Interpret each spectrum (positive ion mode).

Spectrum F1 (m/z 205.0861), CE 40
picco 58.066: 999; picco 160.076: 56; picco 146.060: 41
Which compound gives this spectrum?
Ion formula probably C12H13O3+. This spectrum alone may not be enough to confirm it. The spectrum may be mixed. Eluted at 8 s.

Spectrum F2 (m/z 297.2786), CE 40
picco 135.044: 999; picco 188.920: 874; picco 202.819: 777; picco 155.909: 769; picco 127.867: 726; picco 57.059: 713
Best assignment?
Ion formula probably C19H37O2+. Some main peaks are unassigned, so the spectrum may be mixed. The spectrum may be mixed. Eluted at 9 s.

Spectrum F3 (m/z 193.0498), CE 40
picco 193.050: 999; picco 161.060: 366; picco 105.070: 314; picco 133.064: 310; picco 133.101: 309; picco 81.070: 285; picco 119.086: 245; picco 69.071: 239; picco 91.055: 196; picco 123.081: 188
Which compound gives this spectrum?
Ion formula probably C10H9O4+. The spectrum may be mixed. Eluted at 13 s.

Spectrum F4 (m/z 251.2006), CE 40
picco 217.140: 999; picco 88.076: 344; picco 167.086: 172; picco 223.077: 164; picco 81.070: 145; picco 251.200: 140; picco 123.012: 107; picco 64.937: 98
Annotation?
Small ions: 81.070 C6H9+. The spectrum may be mixed. Eluted at 18 s.

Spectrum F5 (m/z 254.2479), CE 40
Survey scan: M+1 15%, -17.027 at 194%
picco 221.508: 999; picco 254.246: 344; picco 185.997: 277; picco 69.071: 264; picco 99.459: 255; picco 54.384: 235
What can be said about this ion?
Ion formula probably C16H32NO+. Another ion of the same compound would help confirm this. Some main peaks are unassigned, so the spectrum may be mixed. Eluted at 22 s.

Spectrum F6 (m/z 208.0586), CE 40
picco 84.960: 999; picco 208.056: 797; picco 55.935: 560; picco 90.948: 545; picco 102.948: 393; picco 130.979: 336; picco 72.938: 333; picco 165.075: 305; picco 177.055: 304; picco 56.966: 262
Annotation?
No annotation. The spectrum may be mixed. Eluted at 32 s.

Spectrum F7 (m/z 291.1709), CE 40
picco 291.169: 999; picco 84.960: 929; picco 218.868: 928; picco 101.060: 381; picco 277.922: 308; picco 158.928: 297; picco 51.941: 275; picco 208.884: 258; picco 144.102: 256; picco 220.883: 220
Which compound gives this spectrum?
Small ions: 101.060 C5H9O2+. The spectrum may be mixed. Eluted at 33 s.

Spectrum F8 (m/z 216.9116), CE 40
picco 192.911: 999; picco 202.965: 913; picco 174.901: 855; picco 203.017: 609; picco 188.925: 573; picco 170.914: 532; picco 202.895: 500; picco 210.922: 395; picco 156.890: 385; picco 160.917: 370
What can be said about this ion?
Reads as inorganic or metal-containing ion. The spectrum may be mixed. Eluted at 34 s.

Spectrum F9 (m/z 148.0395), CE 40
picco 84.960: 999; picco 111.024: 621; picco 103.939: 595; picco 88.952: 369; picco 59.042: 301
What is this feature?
Ion formula probably C8H6NO2+. Some main peaks are unassigned, so the spectrum may be mixed. The spectrum may be mixed. Eluted at 36 s.

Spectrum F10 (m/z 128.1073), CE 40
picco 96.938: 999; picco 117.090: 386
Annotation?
The ion is C7H14NO+. A better scan would help confirm this. Some main peaks are unassigned, so the spectrum may be mixed. The spectrum may be mixed. Eluted at 40 s.

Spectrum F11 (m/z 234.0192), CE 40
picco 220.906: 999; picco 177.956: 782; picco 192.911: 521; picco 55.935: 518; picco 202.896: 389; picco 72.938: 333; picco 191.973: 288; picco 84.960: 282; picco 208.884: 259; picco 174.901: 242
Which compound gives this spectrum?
Reads as inorganic or metal-containing ion. The spectrum may be mixed. Eluted at 40 s.

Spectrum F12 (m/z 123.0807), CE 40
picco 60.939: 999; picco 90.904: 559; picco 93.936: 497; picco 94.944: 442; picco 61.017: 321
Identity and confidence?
Ion formula probably C8H11O+. May be an in-source fragment. Some main peaks are unassigned, so the spectrum may be mixed. The spectrum may be mixed. Eluted at 41 s.

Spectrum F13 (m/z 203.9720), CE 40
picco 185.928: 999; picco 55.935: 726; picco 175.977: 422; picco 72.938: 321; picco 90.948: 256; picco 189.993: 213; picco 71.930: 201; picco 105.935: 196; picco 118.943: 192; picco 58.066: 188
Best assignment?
Reads as inorganic or metal-containing ion. The spectrum may be mixed. Eluted at 41 s.

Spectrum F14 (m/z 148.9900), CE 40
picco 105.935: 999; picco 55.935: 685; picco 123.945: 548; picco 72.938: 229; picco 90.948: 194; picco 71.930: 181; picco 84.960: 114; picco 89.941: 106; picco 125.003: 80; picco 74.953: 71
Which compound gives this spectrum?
Reads as inorganic or metal-containing ion. The spectrum may be mixed. Eluted at 41 s.

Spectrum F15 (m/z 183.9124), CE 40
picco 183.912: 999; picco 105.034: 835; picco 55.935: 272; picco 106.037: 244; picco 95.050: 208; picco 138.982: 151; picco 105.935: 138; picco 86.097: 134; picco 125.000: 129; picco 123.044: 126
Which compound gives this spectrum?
No confident match or formula. The spectrum may be mixed. Eluted at 42 s.

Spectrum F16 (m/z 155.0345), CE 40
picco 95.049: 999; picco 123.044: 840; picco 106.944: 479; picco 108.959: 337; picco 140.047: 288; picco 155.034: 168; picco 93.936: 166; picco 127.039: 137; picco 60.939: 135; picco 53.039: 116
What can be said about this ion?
C7H7O4+; most likely C7H6O4 as [M+H]+. No structure assigned. The spectrum may be mixed. Eluted at 44 s.

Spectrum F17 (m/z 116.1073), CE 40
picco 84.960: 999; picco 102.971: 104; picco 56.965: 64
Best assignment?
Ion formula probably C6H14NO+. This spectrum alone may not be enough to confirm it. Some main peaks are unassigned, so the spectrum may be mixed. The spectrum may be mixed. Eluted at 48 s.

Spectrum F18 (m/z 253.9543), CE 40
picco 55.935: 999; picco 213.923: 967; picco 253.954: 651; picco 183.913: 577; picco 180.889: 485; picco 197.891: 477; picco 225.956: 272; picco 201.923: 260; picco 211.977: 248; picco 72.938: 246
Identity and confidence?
Reads as inorganic or metal-containing ion. The spectrum may be mixed. Eluted at 51 s.

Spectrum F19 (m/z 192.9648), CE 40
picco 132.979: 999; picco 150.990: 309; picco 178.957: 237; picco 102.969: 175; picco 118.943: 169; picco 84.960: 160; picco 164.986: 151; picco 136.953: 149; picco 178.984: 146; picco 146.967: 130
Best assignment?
Reads as inorganic or metal-containing ion. The spectrum may be mixed. Eluted at 52 s.

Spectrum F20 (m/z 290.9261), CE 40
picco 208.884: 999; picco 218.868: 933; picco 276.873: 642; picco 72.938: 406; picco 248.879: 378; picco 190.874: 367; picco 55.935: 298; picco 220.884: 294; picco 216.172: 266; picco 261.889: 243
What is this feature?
Reads as inorganic or metal-containing ion. The spectrum may be mixed. Eluted at 54 s.

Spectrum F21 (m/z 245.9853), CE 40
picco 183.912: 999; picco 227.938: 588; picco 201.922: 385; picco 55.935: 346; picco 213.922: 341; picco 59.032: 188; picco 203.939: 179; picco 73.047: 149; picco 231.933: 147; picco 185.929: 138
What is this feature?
Reads as inorganic or metal-containing ion. The spectrum may be mixed. Eluted at 55 s.

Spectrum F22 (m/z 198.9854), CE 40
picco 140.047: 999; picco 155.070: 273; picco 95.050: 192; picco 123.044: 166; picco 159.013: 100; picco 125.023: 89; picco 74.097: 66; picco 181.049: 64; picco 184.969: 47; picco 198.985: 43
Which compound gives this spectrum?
No annotation. The spectrum may be mixed. Eluted at 55 s.

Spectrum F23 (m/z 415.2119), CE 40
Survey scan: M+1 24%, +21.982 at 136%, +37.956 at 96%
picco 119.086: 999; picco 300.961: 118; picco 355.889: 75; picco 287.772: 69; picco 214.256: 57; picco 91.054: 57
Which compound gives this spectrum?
Tentatively Schizandrin, COc1cc2c(c(OC)c1OC)-c1c(cc(OC)c(OC)c1OC)CC(C)(O)C(C)C2 (C24H32O7, [M+H-H2O]+). Eluted at 60 s.
Peak formulas, by exact mass: 91.054 C7H7+ | 119.086 C9H11+
Ranked candidates: Schizandrin, COc1cc2c(c(OC)c1OC)-c1c(cc(OC)c(OC)c1OC)CC(C)(O)C(C)C2 as [M+H-H2O]+ (52%) | CCc1ccc(C2OC3COC(c4ccc(CC)cc4)OC3C(C(O)CO)O2)cc1 as [M+H]+ (4%) | Dimethyldibenzylidene sorbitol, Cc1ccc(C2OC3COC(c4ccc(C)c(C)c4)OC3C(C(O)CO)O2)cc1C as [M+H]+ (3%) | something else (41%)

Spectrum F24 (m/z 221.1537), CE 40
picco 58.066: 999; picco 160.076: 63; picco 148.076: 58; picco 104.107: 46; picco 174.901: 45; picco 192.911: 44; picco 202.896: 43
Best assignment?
Ion formula probably C14H21O2+. This spectrum alone may not be enough to confirm it. The spectrum may be mixed. Eluted at 60 s.

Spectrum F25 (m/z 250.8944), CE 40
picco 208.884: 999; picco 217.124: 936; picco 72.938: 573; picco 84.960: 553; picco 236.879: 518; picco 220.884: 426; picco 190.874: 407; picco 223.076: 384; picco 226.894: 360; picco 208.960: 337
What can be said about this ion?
Reads as inorganic or metal-containing ion. The spectrum may be mixed. Eluted at 62 s.

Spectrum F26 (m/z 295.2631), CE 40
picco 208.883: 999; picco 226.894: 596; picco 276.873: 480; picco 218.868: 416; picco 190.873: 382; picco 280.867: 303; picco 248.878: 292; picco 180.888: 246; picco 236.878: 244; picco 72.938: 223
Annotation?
Reads as inorganic or metal-containing ion. The spectrum may be mixed. Eluted at 63 s.

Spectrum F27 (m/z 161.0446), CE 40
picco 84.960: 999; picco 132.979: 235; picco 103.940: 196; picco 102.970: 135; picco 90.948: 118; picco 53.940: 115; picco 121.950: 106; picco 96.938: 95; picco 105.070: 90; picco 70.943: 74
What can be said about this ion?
Ion formula probably C6H9O5+. This spectrum alone may not be enough to confirm it. Some main peaks are unassigned, so the spectrum may be mixed. The spectrum may be mixed. Eluted at 63 s.

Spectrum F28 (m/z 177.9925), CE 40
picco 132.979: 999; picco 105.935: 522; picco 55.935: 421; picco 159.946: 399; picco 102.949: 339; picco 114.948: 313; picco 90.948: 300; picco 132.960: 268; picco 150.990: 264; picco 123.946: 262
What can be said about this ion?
Reads as inorganic or metal-containing ion. The spectrum may be mixed. Eluted at 65 s.

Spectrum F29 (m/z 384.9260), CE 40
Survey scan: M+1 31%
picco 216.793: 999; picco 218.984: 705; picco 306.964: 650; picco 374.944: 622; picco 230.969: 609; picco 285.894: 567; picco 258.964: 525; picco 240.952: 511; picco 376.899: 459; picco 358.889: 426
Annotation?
Reads as inorganic or metal-containing ion. Eluted at 69 s.

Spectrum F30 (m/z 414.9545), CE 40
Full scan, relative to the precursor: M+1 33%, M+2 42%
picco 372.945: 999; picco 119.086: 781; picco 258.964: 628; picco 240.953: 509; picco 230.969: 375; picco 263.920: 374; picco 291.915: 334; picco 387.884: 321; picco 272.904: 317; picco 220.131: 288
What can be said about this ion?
Reads as inorganic or metal-containing ion. Eluted at 69 s.

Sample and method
Species: Triticum aestivum
Acquired on: Thermo Q Exactive HF-X Orbitrap
Extract: 80% methanol
Method: positive polarity, C18
Material: grain
Strain: Zhoumai 22
This injection: chromatography: Reversed phase; Thermo Hypersil GOLD C18 (100 x 2.1mm, 1.9um); cultivar: ZM22
Dataset: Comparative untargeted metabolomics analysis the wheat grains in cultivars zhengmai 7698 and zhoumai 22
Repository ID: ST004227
